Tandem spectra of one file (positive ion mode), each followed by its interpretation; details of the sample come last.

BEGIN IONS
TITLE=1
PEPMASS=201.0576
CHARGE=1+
56.9650 12
57.0701 19 C4H9+ loss of C5H4O3S
59.0493 24 C3H7O+ loss of C6H6O2S
71.0491 12 C4H7O+ loss of C5H6O2S
72.0807 28
79.0541 23 C6H7+ loss of C3H6O3S
81.0698 15 C6H9+ loss of C3H4O3S
93.0697 24 C7H9+ loss of C2H4O3S
95.0852 17 C7H11+ loss of C2H2O3S
97.0283 15 C5H5O2+ loss of C4H8OS
97.0646 17 C6H9O+ loss of C3H4O2S
103.0210 128 C4H7OS+ loss of C5H6O2
119.0853 22 C9H11+ loss of H2O3S
121.1009 14
123.0676 17
125.0596 17 C7H9O2+ loss of C2H4OS
127.0202 14 C6H7OS+ loss of C3H6O2
128.9503 27
131.9740 27
137.0958 21 C9H13O+ loss of O2S
138.0675 15 C8H10O2+•
141.0544 47 C7H9O3+ loss of C2H4S
146.9609 30
147.0801 15
148.0520 16 C9H8O2+•
149.9846 18
155.0521 114 C8H11OS+ loss of CH2O2
157.0571 33
159.9699 15
165.0907 53
177.9797 13
183.0471 40 C9H11O2S+ loss of H2O
183.1022 39
184.0549 15 C9H12O2S+•
186.0338 21 C8H10O3S+•
201.0574 999 precursor
END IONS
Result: Ion formula probably C9H13O3S+. This spectrum alone may not be enough to confirm it. Confidence 0.80. RT = 2.5 min.
Structure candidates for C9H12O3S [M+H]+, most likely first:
  0.05 1,4-dimethoxy-2-methylsulfinylbenzene, COc1ccc(OC)c(S(C)=O)c1
  0.05 1,2-dimethoxy-4-methylsulfinylbenzene, COc1ccc(S(C)=O)cc1OC
  0.90 something else

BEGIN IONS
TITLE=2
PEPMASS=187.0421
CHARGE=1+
55.9347 16
56.9649 26
57.0701 291 C4H9+ loss of C4H2O3S
58.0734 23
67.0542 16 C5H7+ loss of C3H4O3S
70.0650 17
81.0698 38 C6H9+ loss of C2H2O3S
83.0855 14 C6H11+ loss of C2O3S
85.0282 148 C4H5O2+ loss of C4H6OS
85.0646 32 C5H9O+ loss of C3H2O2S
88.0213 37
95.0854 26 C7H11+ loss of CO3S
102.0548 238
102.0911 283
103.0580 17
103.0943 24
105.0697 15 C8H9+ loss of H2O3S
113.9633 15
123.0801 65 C8H11O+ loss of O2S
123.1164 23
124.0517 136 C7H8O2+•
131.0852 14
137.0595 21 C8H9O2+ loss of H2OS
141.0908 25
144.0436 49
146.0595 16
151.0747 44
153.0479 17
155.0160 19 C7H7O2S+ loss of CH4O
159.0796 16
169.0861 28
170.0392 343 C8H10O2S+•
170.0627 14
172.0184 230 C7H8O3S+•
187.0419 999 precursor
END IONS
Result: Ion formula probably C8H11O3S+. This spectrum alone may not be enough to confirm it. Confidence 0.83. RT = 2.5 min.
Structure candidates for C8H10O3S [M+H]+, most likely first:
  0.11 COc1cc([S+](C)[O-])ccc1O (in silico)
  0.89 something else

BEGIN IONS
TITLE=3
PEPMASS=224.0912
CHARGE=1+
67.0542 73 C5H7+ loss of C6H7NO4
79.0541 115 C6H7+ loss of C5H7NO4
81.0698 175 C6H9+ loss of C5H5NO4
85.0646 171 C5H9O+ loss of C6H5NO3
93.0697 85 C7H9+ loss of C4H5NO4
94.0286 248 C5H4NO+ loss of C6H10O3
95.0490 74 C6H7O+ loss of C5H7NO3
107.0488 69 C7H7O+ loss of C4H7NO3
112.0755 126 C6H10NO+ loss of C5H4O3
113.9635 368
119.0853 75 C9H11+ loss of C2H3NO4
121.0646 88 C8H9O+ loss of C3H5NO3
123.0438 71 C7H7O2+ loss of C4H7NO2
124.0391 146 C6H6NO2+ loss of C5H8O2
131.9741 189
134.0963 75 C9H12N+ loss of C2H2O4
141.9584 311
147.0438 136 C9H7O2+ loss of C2H7NO2
148.0471 273
149.0594 119 C9H9O2+ loss of C2H5NO2
155.9743 115
159.9688 500
163.0725 355
165.0902 101 C10H13O2+ loss of CHNO2
177.9562 76
178.0859 606 C10H12NO2+ loss of CH2O2
181.0851 106 C10H13O3+ loss of HNCO
182.0267 309
182.9851 68
183.1011 136
184.0963 73
200.9720 131
205.0852 172
205.1203 75
206.0798 125 C11H12NO3+ loss of H2O
224.0915 999 precursor
END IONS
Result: Ion formula probably C11H14NO4+. Confidence 0.63. RT = 2.6 min

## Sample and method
Organism or sample type: Alternaria
Mass spectrometer: Q Exactive
Sample: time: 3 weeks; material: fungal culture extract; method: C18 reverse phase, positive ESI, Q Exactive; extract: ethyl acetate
Data set: Chemical and Genetic Fungal Diversity
Keywords: LCMS, ALTERNARIA
